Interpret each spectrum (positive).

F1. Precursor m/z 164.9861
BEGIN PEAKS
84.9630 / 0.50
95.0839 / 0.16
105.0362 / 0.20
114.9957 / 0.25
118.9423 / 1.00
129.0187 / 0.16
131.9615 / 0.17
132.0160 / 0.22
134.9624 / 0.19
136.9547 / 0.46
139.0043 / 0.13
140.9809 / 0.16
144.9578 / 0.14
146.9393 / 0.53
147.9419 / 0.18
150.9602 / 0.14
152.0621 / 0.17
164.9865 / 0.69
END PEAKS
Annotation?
Reads as inorganic or metal-containing ion. Elutes at 0.6 min.

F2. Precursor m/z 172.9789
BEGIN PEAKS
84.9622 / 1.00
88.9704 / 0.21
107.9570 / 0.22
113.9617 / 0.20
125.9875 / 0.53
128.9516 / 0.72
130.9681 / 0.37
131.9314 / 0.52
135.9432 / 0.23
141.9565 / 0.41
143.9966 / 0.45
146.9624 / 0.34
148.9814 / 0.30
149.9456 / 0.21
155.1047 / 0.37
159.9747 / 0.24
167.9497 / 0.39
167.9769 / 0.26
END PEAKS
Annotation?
Reads as inorganic or metal-containing ion. Elutes at 0.6 min.

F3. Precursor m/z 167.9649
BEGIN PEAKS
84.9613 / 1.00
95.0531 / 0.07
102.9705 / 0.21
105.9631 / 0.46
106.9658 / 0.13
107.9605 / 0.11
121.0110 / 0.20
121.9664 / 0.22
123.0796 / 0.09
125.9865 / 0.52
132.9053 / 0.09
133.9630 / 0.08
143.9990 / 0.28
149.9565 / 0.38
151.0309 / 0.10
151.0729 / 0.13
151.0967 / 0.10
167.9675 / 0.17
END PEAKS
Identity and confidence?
Reads as inorganic or metal-containing ion. This scan alone may not settle the call. Elutes at 0.7 min.

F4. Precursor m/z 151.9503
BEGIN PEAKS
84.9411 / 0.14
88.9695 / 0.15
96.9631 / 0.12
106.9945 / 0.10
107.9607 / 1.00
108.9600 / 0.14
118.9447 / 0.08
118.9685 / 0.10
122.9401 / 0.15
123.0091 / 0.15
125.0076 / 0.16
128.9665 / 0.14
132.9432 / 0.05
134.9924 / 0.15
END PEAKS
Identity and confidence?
Reads as inorganic or metal-containing ion. Elutes at 0.6 min.

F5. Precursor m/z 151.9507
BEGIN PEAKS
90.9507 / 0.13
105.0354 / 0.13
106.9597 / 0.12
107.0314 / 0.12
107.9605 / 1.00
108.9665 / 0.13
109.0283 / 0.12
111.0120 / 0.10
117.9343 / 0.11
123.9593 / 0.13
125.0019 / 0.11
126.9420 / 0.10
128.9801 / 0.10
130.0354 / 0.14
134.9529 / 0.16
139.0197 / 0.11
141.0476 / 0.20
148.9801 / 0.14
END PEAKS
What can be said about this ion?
Reads as inorganic or metal-containing ion. Elutes at 0.6 min.

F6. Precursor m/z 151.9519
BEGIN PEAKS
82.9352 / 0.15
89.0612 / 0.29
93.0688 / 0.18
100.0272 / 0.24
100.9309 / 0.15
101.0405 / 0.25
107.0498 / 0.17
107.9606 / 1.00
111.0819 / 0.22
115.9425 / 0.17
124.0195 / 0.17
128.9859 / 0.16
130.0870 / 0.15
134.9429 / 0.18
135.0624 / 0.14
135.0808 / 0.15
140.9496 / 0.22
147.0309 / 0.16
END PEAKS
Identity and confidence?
Unknown. Elutes at 0.6 min.

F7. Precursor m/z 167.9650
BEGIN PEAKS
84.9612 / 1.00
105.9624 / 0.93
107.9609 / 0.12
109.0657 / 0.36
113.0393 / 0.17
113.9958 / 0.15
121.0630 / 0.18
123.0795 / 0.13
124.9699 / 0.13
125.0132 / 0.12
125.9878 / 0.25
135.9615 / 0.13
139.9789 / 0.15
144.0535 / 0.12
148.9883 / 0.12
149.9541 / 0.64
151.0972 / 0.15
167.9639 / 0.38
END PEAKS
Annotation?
Reads as inorganic or metal-containing ion. This scan alone may not settle the call. Elutes at 0.5 min.

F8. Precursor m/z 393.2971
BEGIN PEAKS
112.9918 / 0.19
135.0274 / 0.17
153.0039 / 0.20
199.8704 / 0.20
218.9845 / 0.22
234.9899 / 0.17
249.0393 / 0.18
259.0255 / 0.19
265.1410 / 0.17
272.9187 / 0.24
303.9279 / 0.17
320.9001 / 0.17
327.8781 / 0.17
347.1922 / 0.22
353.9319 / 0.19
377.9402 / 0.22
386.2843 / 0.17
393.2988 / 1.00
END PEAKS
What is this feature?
Ion formula probably C22H42NaO4+. Another ion of the same compound would help confirm this. Some main peaks are unassigned, so the spectrum may be mixed. Elutes at 0.5 min.

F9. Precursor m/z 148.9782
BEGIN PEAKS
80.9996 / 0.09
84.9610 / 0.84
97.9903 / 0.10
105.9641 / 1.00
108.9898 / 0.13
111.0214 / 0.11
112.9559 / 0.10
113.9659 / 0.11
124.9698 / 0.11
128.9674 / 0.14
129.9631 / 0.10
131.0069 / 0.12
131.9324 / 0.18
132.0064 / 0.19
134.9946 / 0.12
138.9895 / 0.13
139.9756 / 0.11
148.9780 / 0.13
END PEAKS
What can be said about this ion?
Reads as inorganic or metal-containing ion. Elutes at 0.7 min.

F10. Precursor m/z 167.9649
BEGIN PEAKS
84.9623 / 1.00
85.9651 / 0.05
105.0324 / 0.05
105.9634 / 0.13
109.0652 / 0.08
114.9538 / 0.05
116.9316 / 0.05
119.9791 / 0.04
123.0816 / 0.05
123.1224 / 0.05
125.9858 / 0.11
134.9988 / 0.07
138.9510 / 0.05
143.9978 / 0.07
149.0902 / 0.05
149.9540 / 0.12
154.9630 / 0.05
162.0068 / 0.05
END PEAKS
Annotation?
Reads as inorganic or metal-containing ion. Elutes at 0.5 min.

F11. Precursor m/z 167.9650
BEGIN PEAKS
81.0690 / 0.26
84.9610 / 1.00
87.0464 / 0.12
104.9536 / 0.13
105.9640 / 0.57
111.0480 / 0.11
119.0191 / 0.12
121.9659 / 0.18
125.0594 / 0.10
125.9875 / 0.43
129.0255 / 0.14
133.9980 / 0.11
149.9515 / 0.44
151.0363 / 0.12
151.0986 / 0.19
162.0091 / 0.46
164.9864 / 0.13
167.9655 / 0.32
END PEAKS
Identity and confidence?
Reads as inorganic or metal-containing ion. This scan alone may not settle the call. Elutes at 0.5 min.

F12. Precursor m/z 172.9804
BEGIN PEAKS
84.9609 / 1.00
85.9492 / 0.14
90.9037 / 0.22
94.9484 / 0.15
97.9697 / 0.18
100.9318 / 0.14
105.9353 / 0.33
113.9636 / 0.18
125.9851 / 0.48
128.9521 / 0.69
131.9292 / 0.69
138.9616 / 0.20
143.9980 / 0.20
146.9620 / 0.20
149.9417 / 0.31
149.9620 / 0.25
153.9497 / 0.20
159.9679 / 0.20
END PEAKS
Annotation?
Reads as inorganic or metal-containing ion. Elutes at 0.6 min.

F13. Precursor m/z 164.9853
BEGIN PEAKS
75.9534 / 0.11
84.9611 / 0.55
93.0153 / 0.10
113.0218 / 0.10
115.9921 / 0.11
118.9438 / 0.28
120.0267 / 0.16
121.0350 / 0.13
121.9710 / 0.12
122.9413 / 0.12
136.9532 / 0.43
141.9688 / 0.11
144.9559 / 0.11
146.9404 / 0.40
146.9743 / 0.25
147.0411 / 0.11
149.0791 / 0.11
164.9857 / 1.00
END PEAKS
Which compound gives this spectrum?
Reads as inorganic or metal-containing ion. Elutes at 0.6 min.

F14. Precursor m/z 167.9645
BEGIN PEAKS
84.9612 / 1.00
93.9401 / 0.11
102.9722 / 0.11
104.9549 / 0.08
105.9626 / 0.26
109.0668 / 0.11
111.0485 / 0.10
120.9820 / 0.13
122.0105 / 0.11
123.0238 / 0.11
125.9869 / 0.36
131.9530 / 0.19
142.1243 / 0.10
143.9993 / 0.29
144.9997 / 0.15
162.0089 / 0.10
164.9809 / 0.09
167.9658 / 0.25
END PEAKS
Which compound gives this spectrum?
Reads as inorganic or metal-containing ion. Elutes at 0.5 min.

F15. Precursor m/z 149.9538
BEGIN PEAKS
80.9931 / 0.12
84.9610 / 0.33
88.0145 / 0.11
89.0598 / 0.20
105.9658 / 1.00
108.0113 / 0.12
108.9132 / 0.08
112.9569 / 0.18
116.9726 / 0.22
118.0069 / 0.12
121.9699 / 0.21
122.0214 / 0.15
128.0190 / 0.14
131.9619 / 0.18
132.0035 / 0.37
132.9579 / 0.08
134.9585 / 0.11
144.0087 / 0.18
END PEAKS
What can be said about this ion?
Neutral losses: CO2 to 105.9658. Elutes at 0.5 min.

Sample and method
Acquired on: maXis 4G
Run details: run type: blank
Data set: GF vs SPF murine portal peripheral blood
Keywords: blood, mouse, bile acids, portal, peripheral, SPF
